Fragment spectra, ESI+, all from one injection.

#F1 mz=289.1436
83.0855	12 <C6H11+>
90.9767	26
95.0855	13 <C7H11+>
107.0854	13 <C8H11+>
109.1012	15 <C8H13+>
120.9566	13
135.0806	15 <C9H11O+>
145.1013	11 <C11H13+>
159.1166	11 <C12H15+>
187.1479	10 <C14H19+>
191.1067	11 <C12H15O2+ (loss of C5H6O2)>
201.1281	11 <C14H17O+ (loss of C3H4O3)>
225.1638	10
229.1586	23
231.1383	15 <C15H19O2+ (loss of C2H2O2)>
243.1742	18
247.1690	11
253.1580	16
261.1845	18
271.1318	24 <C17H19O3+ (loss of H2O)>
271.1685	59
289.1412	100 <precursor>
Interpretation: Composition C17H21O4+; not identified further. A better scan would help confirm this. Confidence 0.92. tR 17.1 min.

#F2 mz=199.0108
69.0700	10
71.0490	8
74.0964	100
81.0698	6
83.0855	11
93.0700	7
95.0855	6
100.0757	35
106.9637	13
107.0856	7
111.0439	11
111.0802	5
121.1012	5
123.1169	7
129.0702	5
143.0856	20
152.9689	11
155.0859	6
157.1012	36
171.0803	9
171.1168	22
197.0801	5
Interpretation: Reads as nickel adduct ion (NiC4H13O5+). A better scan would help confirm this. Confidence 0.72. tR 17.1 min.

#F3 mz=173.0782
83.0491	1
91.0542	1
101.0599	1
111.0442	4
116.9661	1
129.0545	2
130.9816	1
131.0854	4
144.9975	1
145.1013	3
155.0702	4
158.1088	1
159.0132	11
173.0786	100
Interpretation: No confident formula. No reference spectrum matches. tR 17.1 min.

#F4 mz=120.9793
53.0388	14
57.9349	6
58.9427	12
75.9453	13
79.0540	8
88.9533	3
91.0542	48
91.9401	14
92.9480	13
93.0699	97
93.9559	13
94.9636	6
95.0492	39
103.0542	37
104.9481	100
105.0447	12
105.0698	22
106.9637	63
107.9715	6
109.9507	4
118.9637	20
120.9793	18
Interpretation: Reads as nickel adduct ion (NiC2H7O2+). Confidence 0.88. tR 17.1 min.

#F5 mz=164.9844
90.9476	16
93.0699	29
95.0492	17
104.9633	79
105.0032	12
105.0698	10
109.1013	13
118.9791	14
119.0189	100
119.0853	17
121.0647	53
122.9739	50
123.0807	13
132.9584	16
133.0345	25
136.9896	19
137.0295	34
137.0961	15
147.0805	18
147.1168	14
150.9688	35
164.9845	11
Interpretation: Losses from the precursor: CO to 136.9896, CH4O to 132.9584, C2H2O to 122.9739, C2H4O2 to 104.9633. No confident formula. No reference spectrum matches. tR 17.1 min.

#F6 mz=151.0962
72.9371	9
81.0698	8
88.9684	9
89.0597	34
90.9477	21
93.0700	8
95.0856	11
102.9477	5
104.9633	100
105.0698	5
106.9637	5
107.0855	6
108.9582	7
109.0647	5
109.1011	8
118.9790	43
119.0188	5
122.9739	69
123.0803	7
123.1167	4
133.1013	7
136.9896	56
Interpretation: C6H15O4+; most likely C6H14O4 as [M+H]+. No structure assigned. Some main peaks are unassigned, so the spectrum may be mixed. tR 17.2 min.

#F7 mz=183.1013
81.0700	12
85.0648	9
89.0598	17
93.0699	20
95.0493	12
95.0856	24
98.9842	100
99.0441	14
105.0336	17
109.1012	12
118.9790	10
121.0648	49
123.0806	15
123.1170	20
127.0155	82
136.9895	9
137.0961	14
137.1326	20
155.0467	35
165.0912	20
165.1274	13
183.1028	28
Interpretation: C10H15O3+; most likely C10H14O3 as [M+H]+. No structure assigned. tR 17.2 min.

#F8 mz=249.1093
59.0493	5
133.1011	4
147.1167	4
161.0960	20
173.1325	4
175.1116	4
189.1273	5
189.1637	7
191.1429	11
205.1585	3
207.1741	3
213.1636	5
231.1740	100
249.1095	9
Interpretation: Ion formula probably C12H18NaO4+. This ion alone may not settle the call. Some main peaks are unassigned, so the spectrum may be mixed. tR 17.2 min.

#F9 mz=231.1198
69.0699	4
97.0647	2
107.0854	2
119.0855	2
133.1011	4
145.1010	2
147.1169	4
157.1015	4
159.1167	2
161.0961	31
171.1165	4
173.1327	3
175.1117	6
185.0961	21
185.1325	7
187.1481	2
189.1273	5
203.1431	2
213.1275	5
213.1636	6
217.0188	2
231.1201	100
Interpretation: By mass alone: 173.1327 C13H17+, 171.1165 C13H15+, 159.1167 C12H15+, 157.1015 C12H13+, 147.1169 C11H15+, 145.1010 C11H13+, 133.1011 C10H13+, 119.0855 C9H11+, 107.0854 C8H11+, 69.0699 C5H9+. No confident formula. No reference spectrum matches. tR 17.3 min.

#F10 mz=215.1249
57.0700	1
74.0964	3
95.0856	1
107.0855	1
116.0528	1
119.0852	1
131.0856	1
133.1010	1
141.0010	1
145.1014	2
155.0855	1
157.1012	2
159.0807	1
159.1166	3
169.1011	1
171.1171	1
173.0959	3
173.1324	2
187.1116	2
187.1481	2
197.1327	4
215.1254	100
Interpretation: By mass alone: 74.0964 C4H12N+, 57.0700 C4H9+. No confident formula. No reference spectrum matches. tR 17.3 min.

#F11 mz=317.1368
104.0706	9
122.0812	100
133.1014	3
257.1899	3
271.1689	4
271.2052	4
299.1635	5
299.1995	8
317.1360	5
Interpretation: By mass alone: 122.0812 C4H12NO3+, 104.0706 C4H10NO2+. No confident formula. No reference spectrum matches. tR 17.3 min.

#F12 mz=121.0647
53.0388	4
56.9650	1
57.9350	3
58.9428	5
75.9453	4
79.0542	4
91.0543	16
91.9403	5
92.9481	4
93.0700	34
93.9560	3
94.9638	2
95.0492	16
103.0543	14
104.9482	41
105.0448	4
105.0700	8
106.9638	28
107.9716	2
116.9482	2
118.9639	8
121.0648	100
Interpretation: Composition C8H9O+; not identified further. tR 17.3 min.

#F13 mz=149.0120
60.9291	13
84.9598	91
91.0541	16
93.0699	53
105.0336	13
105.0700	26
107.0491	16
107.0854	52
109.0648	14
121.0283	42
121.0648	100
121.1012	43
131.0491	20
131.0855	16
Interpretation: No confident formula. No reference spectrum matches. tR 17.3 min.

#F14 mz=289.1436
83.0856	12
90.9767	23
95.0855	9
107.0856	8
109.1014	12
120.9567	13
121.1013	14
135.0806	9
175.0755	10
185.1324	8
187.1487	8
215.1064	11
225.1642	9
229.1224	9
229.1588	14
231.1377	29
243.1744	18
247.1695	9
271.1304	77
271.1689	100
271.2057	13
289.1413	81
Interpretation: Ion formula probably C17H21O4+. A better scan would help confirm this. tR 17.3 min.

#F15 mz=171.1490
57.0700	7 <C4H9+>
69.0700	4 <C5H9+>
71.0491	1
72.0444	20 <C3H6NO+ (loss of C6H13N)>
73.0284	5
74.9308	1
80.9367	1
83.0856	5 <C6H11+ (loss of C3H8N2O)>
87.0441	3
89.0710	41 <C3H9N2O+ (loss of C6H10)>
93.0701	2
104.9760	1
107.0855	3 <C8H11+ (loss of CH8N2O)>
111.0805	3 <C7H11O+ (loss of C2H8N2)>
125.0961	2 <C8H13O+ (loss of CH6N2)>
129.0697	2
143.0858	7
153.0910	3
156.0936	5
157.0177	7
158.8866	1
171.1492	100 <precursor>
Interpretation: [M+H]+ of C9H18N2O; a weak lead is 3-Cyclohexyl-1,1-dimethylurea, CN(C)C(=O)NC1CCCCC1 or something close to it. Confidence 0.51. tR 17.3 min.
Structure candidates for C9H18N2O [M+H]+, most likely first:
  3-Cyclohexyl-1,1-dimethylurea, CN(C)C(=O)NC1CCCCC1: 0.32
  something else: 0.68

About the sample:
Mass spectrometer: Q Exactive HF
Run details: material: river surface water; method: LC-HRMS Q Exactive HF, positive mode; setting: river, Luxembourg monitoring; extract: solid-phase extraction (HLB disk), acetonitrile/water 10:90
Study: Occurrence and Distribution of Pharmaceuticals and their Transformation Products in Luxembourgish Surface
